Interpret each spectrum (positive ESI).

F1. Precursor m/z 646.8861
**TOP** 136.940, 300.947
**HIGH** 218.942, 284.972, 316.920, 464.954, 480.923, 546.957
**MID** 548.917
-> Reads as inorganic or metal-containing ion. (p = 0.80). Elutes at 18.3 min. Energy setting: 20.

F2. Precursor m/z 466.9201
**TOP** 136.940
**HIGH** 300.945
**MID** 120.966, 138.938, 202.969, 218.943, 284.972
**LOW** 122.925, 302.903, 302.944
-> Reads as inorganic or metal-containing ion. (p = 0.80). Elutes at 18.3 min. Energy setting: 20.

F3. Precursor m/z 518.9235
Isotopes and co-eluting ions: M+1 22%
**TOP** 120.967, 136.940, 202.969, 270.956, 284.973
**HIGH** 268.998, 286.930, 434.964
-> Reads as inorganic or metal-containing ion. (p = 0.80). Elutes at 18.3 min. Energy setting: 20.

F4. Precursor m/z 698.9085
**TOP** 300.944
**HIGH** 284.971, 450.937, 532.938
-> Reads as inorganic or metal-containing ion. (p = 0.80). Elutes at 18.4 min. Energy setting: 20.

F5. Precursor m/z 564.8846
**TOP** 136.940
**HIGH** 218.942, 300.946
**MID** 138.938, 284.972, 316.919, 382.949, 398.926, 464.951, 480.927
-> Reads as inorganic or metal-containing ion. (p = 0.80). Elutes at 18.4 min. Energy setting: 20.

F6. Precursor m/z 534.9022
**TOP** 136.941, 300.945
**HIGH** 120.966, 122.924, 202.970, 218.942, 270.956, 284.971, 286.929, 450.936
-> Reads as inorganic or metal-containing ion. (p = 0.80). Elutes at 18.4 min. Energy setting: 20.

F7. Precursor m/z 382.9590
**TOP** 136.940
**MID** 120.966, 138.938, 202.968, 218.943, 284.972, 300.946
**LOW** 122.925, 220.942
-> Reads as inorganic or metal-containing ion. (p = 0.80). Elutes at 18.4 min. Energy setting: 20.

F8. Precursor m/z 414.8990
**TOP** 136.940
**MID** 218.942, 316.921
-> Reads as inorganic or metal-containing ion. This scan alone may not settle the call. (p = 0.76). Elutes at 18.4 min. Energy setting: 20.

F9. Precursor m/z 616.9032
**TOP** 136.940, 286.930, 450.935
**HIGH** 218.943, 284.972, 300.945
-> Reads as inorganic or metal-containing ion. (p = 0.80). Elutes at 18.4 min. Energy setting: 20.

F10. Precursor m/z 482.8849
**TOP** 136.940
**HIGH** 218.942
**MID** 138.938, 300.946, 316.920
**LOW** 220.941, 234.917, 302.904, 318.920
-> Reads as inorganic or metal-containing ion. (p = 0.80). Elutes at 18.4 min. Energy setting: 20.

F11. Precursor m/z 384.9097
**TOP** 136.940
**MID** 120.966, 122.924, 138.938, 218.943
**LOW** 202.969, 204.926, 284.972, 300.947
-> Reads as inorganic or metal-containing ion. (p = 0.80). Elutes at 18.4 min. Energy setting: 20.

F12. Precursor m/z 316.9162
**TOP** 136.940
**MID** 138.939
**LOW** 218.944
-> Probably not a sample metabolite as such: salt cluster ion, C4H5N2O7Na2K2+. (p = 0.94). Elutes at 18.4 min. Energy setting: 20.

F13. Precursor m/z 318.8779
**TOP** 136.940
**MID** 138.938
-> Reads as inorganic or metal-containing ion. This scan alone may not settle the call. (p = 0.78) The spectrum may be mixed. Elutes at 18.5 min. Energy setting: 20.

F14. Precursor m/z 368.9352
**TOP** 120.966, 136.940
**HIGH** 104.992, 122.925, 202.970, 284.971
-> Reads as inorganic or metal-containing ion. (p = 0.80). Elutes at 18.5 min. Energy setting: 20.

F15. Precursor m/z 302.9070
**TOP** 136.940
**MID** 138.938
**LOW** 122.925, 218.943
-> Reads as inorganic or metal-containing ion. (p = 0.80). Elutes at 18.5 min. Energy setting: 20.

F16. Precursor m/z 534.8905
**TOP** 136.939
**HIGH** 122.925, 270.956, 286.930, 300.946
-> Reads as inorganic or metal-containing ion. (p = 0.80). Elutes at 18.5 min. Energy setting: 20.

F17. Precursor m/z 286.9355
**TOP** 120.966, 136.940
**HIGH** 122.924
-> Reads as inorganic or metal-containing ion. This scan alone may not settle the call. (p = 0.62). Elutes at 18.5 min. Energy setting: 20.

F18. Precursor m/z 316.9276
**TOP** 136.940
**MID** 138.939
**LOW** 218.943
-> Reads as inorganic or metal-containing ion. (p = 0.80). Elutes at 18.5 min. Energy setting: 20.

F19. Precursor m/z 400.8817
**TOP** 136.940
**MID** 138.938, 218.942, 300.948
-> Reads as inorganic or metal-containing ion. (p = 0.80). Elutes at 18.5 min. Energy setting: 20.

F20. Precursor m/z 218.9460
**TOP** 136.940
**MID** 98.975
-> Reads as inorganic or metal-containing ion. (p = 0.80). Elutes at 18.6 min. Energy setting: 20.

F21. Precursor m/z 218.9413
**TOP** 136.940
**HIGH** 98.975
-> Reads as inorganic or metal-containing ion. (p = 0.80). Elutes at 18.6 min. Energy setting: 20.

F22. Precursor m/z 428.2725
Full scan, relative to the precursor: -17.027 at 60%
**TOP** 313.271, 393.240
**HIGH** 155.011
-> Likely the lipid LPA 16:0 (C19H39O7P, [M+NH4]+). (p = 0.76). Elutes at 27.4 min. Energy setting: 20.
Fragment ions: 393.240: C19H38O6P+

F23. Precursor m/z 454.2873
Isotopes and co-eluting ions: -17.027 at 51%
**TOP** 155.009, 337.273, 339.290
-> Ion formula probably C21H45NO7P+. This scan alone may not settle the call. (p = 0.73). Elutes at 27.4 min. Energy setting: 20.
Fragment ions: 155.009: C3H8O5P+

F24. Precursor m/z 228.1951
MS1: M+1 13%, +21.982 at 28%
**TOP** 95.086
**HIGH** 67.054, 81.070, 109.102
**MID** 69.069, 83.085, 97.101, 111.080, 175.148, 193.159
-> Ion formula C13H26NO2+; adduct and structure open. This scan alone may not settle the call. (p = 0.98). Elutes at 27.7 min. Energy setting: 20.
Fragment ions: 193.159: C13H21O+; 175.148: C13H19+; 111.080: C7H11O+; 109.102: C8H13+; 97.101: C7H13+; 95.086: C7H11+; 83.085: C6H11+; 81.070: C6H9+; 69.069: C5H9+; 67.054: C5H7+

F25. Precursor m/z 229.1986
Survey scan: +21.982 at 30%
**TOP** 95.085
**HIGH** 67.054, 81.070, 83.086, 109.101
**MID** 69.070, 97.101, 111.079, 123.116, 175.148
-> Ion formula C13H26NO2+; adduct and structure open. The selected precursor is its M+1 isotope peak. (p = 0.97). Elutes at 27.7 min. Energy setting: 20.

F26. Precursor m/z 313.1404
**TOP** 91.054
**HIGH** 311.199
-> Likely Benzyl butyl phthalate, CCCCOC(=O)c1ccccc1C(=O)OCc1ccccc1 or a close isomer (C19H20O4, [M+H]+). Likely class: Benzene and substituted derivatives. This scan alone may not settle the call. (p = 0.86). Elutes at 27.8 min. Energy setting: 20.
Structure candidates for C19H20O4 [M+H]+, most likely first: Benzyl butyl phthalate, CCCCOC(=O)c1ccccc1C(=O)OCc1ccccc1 (0.86); none of these (0.14)
Fragment ions: 91.054: C7H7+

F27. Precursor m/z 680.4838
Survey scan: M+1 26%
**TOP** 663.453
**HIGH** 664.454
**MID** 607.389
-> Ion formula probably C42H67NO4P+. (p = 0.67). Elutes at 27.8 min. Energy setting: 20.
Fragment ions: 663.453: C42H64O4P+; 607.389: C38H56O4P+

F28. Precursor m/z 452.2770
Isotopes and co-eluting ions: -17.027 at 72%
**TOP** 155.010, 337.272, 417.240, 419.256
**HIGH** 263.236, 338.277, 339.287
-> Ion formula probably C21H43NO7P+. (p = 0.65). Elutes at 27.9 min. Energy setting: 20.
Fragment ions: 417.240: C21H38O6P+; 263.236: C18H31O+; 155.010: C3H8O5P+

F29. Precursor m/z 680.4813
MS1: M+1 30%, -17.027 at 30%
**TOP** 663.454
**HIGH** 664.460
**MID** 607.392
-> Tentatively Tris(2,4-di-tert-butylphenyl)phosphate, CC(C)(C)c1ccc(OP(=O)(Oc2ccc(C(C)(C)C)cc2C(C)(C)C)Oc2ccc(C(C)(C)C)cc2C(C)(C)C)c(C(C)(C)C)c1 (C42H63O4P, [M+NH4]+). (p = 0.51). Elutes at 28.0 min. Energy setting: 20.
Structure candidates for C42H63O4P [M+NH4]+, most likely first: Tris(2,4-di-tert-butylphenyl)phosphate, CC(C)(C)c1ccc(OP(=O)(Oc2ccc(C(C)(C)C)cc2C(C)(C)C)Oc2ccc(C(C)(C)C)cc2C(C)(C)C)c(C(C)(C)C)c1 (0.51); none of these (0.49)
Fragment ions: 663.454: C42H64O4P+; 607.392: C38H56O4P+

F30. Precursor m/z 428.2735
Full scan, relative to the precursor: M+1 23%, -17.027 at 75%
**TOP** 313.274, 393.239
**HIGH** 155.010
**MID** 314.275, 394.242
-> Ion formula C19H43NO7P+; adduct and structure open. This scan alone may not settle the call. Elutes at 28.3 min. Energy setting: 20.

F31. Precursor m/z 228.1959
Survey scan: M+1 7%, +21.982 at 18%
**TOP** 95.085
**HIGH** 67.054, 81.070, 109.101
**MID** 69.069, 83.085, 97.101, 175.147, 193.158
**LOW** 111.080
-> Ion formula C13H26NO2+; adduct and structure open. This scan alone may not settle the call. (p = 0.98). Elutes at 28.3 min. Energy setting: 20.
Fragment ions: 193.158: C13H21O+; 175.147: C13H19+; 111.080: C7H11O+; 109.101: C8H13+; 97.101: C7H13+; 95.085: C7H11+; 83.085: C6H11+; 81.070: C6H9+; 69.069: C5H9+; 67.054: C5H7+

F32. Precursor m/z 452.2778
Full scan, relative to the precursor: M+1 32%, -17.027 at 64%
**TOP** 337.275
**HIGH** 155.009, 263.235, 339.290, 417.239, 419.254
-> Ion formula probably C21H43NO7P+. (p = 0.65). Elutes at 28.4 min. Energy setting: 20.
Fragment ions: 417.239: C21H38O6P+; 263.235: C18H31O+; 155.009: C3H8O5P+

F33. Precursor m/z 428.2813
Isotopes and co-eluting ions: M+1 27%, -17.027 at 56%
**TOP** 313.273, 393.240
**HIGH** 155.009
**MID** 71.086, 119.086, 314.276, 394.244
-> Ion formula C19H43NO7P+; adduct and structure open. Likely class: Glycerophospholipids. (p = 0.98). Elutes at 28.5 min. Energy setting: 20.
Fragment ions: 393.240: C19H38O6P+; 155.009: C3H8O5P+; 119.086: C9H11+; 71.086: C5H11+

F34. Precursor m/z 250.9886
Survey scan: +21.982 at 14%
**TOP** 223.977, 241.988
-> Reads as inorganic or metal-containing ion. (p = 0.80). Elutes at 28.5 min. Energy setting: 20.

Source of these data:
Organism or sample type: Homo sapiens
Mass spectrometer: Bruker Impact II QqTOF
Study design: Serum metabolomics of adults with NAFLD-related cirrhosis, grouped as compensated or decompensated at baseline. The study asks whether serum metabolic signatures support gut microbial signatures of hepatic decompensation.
Preparation in this study: Serum extracted with methanol and methyl tert-butyl ether, polar phase reconstituted in acetonitrile/water; HILIC (SeQuant ZIC-pHILIC) LC-MS/MS on Bruker Impact II QqTOF, data-dependent acquisition, positive mode.
Material: serum
Method: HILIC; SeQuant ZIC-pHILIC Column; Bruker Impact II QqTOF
Clinical group: compensated NAFLD-related cirrhosis
Sample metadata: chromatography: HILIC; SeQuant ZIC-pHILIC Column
Data set: Cirrhosis-related metabolomics study
